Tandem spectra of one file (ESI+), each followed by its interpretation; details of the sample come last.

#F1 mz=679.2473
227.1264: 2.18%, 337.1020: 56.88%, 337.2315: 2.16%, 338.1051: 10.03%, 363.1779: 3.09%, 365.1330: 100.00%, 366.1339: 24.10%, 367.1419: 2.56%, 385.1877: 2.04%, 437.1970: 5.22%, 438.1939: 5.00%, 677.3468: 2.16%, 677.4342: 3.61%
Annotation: No annotation. It comes off at 5.8 min.

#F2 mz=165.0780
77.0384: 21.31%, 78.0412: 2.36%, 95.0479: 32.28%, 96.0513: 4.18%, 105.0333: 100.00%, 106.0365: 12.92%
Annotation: Candidate ion formulas, none certain: C7H9N4O+ (score 0.84, explains 71%). It comes off at 6.8 min.

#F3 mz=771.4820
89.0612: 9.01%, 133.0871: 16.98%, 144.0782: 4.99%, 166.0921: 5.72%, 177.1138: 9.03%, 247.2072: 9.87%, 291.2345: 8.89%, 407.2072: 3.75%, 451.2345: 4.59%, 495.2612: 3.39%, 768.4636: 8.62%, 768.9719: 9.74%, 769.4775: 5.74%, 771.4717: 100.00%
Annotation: Small ions: 89.0612 C4H9O2+. Possible markers: 89.0612 (polyethylene glycol unit). It comes off at 6.9 min.

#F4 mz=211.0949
77.0386: 4.56% "C6H5+ (C3H11NaO4 lost)", 95.0510: 10.21%, 105.0337: 100.00% "C7H5O+ (C2H11NaO3 lost)", 106.0342: 3.60%, 149.0142: 3.04%, 149.0583: 52.10% "C7H10NaO2+ (C2H6O2 lost)", 150.0617: 4.00%
Annotation: Ion formula probably C9H16NaO4+. This spectrum alone may not be enough to confirm it. It comes off at 5.6 min.

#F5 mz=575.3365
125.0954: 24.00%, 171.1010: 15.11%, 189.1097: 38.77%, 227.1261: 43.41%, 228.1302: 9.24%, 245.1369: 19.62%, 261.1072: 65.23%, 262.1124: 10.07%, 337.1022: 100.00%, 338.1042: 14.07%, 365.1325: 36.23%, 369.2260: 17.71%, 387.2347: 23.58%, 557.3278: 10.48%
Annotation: Neutral losses: H2O to 557.3278. It comes off at 5.8 min.

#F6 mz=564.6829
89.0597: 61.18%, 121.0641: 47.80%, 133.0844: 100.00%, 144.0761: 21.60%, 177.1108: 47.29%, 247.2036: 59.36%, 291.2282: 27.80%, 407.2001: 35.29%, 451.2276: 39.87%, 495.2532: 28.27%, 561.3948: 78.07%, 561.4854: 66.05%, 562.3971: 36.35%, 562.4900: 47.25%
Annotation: Small ions: 144.0761 C5H10N3O2+, 89.0597 C4H9O2+. Possible markers: 89.0597 (polyethylene glycol unit). It comes off at 6.9 min.

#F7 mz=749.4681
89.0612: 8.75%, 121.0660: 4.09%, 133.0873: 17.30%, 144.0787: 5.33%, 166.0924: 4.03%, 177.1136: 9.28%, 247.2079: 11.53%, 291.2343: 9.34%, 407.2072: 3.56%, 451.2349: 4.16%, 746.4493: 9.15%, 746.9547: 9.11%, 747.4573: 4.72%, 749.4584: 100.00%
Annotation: Small ions: 89.0612 C4H9O2+. Possible markers: 89.0612 (polyethylene glycol unit). It comes off at 6.9 min.

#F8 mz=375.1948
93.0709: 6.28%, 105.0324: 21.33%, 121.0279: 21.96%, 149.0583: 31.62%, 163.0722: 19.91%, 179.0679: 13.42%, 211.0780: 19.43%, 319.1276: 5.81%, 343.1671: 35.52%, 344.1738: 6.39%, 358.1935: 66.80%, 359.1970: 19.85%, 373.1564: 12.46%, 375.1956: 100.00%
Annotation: Neutral losses: CH4O to 343.1671. Small ions: 93.0709 C7H9+. Candidate ion formulas, none certain: C23H28NaO3+ (score 0.11, explains 76%). It comes off at 5.9 min.

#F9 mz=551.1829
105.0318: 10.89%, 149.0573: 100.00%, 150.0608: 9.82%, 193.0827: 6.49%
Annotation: Candidate ion formulas, none certain: C28H33NaO8P+ (score 0.12, explains 100%). It comes off at 6.7 min.

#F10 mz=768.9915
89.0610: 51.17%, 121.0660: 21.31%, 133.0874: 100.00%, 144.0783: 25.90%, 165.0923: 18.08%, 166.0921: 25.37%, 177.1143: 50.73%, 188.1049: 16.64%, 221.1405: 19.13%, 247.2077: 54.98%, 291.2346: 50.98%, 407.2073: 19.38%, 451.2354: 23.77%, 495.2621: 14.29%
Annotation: Small ions: 89.0610 C4H9O2+. Possible markers: 89.0610 (polyethylene glycol unit). It comes off at 6.9 min.

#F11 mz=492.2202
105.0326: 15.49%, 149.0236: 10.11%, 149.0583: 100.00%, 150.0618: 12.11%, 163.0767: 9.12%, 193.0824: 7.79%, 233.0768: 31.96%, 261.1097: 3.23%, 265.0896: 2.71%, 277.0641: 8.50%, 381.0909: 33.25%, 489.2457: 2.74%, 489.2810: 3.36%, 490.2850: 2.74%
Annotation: Ion formula probably C25H34NO9+. Another ion of the same compound would help confirm this. It comes off at 5.7 min.

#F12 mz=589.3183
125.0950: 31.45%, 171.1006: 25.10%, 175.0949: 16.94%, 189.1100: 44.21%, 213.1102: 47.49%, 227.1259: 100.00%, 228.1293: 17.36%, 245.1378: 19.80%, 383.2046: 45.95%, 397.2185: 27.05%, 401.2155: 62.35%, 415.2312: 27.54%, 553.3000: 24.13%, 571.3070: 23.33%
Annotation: Ion formula probably C29H49O12+. Another ion of the same compound would help confirm this. It comes off at 5.6 min.

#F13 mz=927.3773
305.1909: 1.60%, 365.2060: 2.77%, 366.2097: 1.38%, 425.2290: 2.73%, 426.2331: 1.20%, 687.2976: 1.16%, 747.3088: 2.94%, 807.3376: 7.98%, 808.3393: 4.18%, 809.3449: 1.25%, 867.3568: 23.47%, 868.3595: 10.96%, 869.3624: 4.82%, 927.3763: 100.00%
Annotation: Neutral losses: C2H4O2 to 867.3568, C6H12O6 to 747.3088. It comes off at 5.9 min.

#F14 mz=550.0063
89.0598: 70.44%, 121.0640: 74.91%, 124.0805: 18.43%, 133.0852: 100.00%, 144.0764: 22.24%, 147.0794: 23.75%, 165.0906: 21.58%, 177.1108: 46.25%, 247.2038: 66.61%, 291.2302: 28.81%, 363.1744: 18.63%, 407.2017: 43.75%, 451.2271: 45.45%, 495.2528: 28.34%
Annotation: Small ions: 89.0598 C4H9O2+. Possible markers: 89.0598 (polyethylene glycol unit). It comes off at 6.9 min.

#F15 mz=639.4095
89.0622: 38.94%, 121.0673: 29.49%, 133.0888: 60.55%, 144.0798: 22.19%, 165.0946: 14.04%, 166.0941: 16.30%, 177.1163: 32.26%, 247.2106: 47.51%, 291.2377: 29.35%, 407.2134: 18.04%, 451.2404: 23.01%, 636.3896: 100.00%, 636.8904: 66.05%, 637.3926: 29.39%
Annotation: Ion formula probably C33H60NaO10+. A better scan would help confirm this. It comes off at 7.0 min.

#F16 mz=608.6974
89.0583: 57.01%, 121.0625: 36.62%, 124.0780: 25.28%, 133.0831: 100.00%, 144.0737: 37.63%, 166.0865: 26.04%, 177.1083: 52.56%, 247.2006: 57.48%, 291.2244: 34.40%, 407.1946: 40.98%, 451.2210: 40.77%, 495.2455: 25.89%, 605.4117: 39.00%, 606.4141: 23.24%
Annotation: Not annotated. It comes off at 6.9 min.

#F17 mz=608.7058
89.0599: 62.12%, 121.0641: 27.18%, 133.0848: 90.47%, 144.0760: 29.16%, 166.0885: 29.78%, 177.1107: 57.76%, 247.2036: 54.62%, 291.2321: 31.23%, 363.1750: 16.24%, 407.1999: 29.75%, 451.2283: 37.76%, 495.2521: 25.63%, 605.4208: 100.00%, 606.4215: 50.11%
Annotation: Small ions: 144.0760 C5H10N3O2+, 89.0599 C4H9O2+. Possible markers: 89.0599 (polyethylene glycol unit). It comes off at 6.9 min.

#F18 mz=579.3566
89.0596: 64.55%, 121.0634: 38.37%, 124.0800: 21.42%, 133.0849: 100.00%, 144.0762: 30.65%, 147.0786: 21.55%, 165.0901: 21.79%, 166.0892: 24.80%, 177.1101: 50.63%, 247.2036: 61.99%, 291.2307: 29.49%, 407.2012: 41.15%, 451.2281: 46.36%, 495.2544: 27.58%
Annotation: Small ions: 144.0762 C5H10N3O2+, 89.0596 C4H9O2+. Possible markers: 89.0596 (polyethylene glycol unit). It comes off at 6.9 min.

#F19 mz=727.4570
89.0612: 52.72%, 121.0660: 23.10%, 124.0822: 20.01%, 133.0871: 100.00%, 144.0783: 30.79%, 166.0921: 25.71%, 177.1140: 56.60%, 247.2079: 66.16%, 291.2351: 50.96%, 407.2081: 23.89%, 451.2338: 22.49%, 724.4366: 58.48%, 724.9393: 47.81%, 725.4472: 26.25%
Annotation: Small ions: 89.0612 C4H9O2+. Possible markers: 89.0612 (polyethylene glycol unit). It comes off at 6.9 min.

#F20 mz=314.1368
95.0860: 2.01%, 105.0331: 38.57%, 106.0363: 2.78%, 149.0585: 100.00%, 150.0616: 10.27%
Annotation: Ion formula probably C18H20NO4+. A better scan would help confirm this. It comes off at 5.7 min.

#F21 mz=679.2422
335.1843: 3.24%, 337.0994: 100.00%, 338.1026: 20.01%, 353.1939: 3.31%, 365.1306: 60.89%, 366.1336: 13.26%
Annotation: Candidate ion formulas, none certain: C36H39O13+ (score 0.20, explains 93%); C29H43O18+ (score 0.09, explains 93%). It comes off at 6.6 min.

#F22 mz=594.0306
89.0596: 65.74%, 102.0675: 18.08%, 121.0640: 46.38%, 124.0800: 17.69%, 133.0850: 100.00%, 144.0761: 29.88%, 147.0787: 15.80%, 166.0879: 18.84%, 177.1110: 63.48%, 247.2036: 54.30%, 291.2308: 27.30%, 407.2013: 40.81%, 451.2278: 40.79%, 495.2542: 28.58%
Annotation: Small ions: 144.0761 C5H10N3O2+, 89.0596 C4H9O2+. Possible markers: 89.0596 (polyethylene glycol unit). It comes off at 6.9 min.

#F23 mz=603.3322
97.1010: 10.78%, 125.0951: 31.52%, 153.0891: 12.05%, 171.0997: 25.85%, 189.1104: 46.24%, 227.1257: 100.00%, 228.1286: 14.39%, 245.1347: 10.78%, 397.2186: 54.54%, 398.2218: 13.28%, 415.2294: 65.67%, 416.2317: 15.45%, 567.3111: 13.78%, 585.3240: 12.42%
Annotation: Neutral losses: H2O to 585.3240, 2 H2O to 567.3111. Small ions: 97.1010 C7H13+. It comes off at 5.8 min.

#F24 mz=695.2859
169.1012: 4.17% "C13H13+", 253.1582: 15.99%, 254.1596: 6.79%, 313.1807: 5.19%, 337.1003: 5.51%, 351.2107: 4.86%, 371.2102: 7.16% "C19H31O7+", 455.2023: 6.05% "C24H32NaO7+", 515.2167: 6.07% "C24H35O12+ (C8H13NaO3 lost)", 575.2452: 13.96% "C28H40NaO11+ (C4H8O4 lost)", 576.2435: 6.69%, 635.2637: 40.41% "C30H44NaO13+ (C2H4O2 lost)", 636.2678: 19.41%, 695.2869: 100.00% "C32H48NaO15+ (precursor)"
Annotation: Ion formula probably C32H48NaO15+. It comes off at 5.5 min.

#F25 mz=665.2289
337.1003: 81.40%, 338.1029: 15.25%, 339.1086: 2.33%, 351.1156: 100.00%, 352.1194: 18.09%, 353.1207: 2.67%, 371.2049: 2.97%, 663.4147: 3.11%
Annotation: Candidate ion formulas, none certain: C28H41O18+ (score 0.30, explains 92%). It comes off at 6.4 min.

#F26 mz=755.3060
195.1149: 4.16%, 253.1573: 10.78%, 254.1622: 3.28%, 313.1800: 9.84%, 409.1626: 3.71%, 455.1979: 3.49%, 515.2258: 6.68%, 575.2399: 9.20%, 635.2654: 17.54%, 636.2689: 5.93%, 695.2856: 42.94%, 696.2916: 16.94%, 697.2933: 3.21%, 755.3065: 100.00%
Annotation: Neutral losses: C2H4O2 to 695.2856, C6H12O6 to 575.2399. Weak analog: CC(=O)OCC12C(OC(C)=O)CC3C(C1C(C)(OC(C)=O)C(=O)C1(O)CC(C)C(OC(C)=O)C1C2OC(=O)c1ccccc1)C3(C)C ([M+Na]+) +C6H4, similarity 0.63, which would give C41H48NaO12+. It comes off at 5.5 min.

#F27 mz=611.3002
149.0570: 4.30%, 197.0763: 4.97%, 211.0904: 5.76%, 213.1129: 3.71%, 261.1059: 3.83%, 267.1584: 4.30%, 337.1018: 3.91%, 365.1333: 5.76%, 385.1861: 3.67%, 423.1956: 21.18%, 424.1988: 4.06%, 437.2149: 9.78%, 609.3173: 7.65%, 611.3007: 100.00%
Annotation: Ion formula C29H48NaO12+; adduct and structure open. A better scan would help confirm this. It comes off at 5.7 min.

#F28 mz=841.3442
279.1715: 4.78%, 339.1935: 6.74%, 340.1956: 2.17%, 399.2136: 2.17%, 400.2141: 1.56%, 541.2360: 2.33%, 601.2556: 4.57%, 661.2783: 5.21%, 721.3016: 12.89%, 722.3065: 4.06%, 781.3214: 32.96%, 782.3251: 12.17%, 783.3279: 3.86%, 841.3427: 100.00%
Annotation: Neutral losses: C2H4O2 to 781.3214, C6H12O6 to 661.2783. It comes off at 5.7 min.

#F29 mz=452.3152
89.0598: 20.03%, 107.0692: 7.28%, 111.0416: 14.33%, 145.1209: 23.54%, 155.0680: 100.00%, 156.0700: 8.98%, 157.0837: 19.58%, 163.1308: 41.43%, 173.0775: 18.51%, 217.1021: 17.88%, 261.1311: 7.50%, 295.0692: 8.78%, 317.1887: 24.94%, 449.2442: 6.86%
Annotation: Small ions: 107.0692 C4H11O3+, 89.0598 C4H9O2+. Possible markers: 89.0598 (polyethylene glycol unit). It comes off at 6.7 min.

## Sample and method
Sample origin: Homo sapiens
MS platform: maXis
Preparation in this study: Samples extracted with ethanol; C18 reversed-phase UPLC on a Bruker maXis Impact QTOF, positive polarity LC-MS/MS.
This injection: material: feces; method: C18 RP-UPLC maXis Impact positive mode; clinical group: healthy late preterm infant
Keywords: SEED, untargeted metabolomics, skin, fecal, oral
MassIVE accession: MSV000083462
